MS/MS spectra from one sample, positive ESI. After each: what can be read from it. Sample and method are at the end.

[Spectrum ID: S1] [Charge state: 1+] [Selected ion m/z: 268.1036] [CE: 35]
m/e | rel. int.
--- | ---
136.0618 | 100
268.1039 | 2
Ion formula C10H14N5O4+; adduct and structure open. A better scan would help confirm this. Estimated probability 0.95. It comes off at 14.5 min.
Chance of each structure for C10H13N5O4 [M+H]+: Adenosine, Nc1ncnc2c1ncn2C1OC(CO)C(O)C1O 13%; 2-(hydroxymethyl)-5-(2-imino-1H-purin-9-yl)oxolane-3,4-diol, N=c1nc2c(c[nH]1)ncn2C1OC(CO)C(O)C1O 3%; not listed 84%

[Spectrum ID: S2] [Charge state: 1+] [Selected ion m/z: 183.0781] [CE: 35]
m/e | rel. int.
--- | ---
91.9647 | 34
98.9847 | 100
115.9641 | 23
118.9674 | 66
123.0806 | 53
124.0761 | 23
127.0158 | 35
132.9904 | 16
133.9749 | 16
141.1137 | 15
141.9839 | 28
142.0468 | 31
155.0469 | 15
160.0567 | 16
Tentatively Triethyl phosphate, CCOP(=O)(OCC)OCC or a related isomer (C6H15O4P, [M+H]+). Some main peaks are unassigned, so the spectrum may be mixed. The spectrum may be mixed. It comes off at 14.6 min.

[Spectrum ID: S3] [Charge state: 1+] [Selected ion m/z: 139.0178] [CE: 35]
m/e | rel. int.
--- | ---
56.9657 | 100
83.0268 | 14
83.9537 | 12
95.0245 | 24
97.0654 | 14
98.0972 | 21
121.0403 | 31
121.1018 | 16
No confident formula. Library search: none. It comes off at 14.5 min.

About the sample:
This injection: a blank or control run
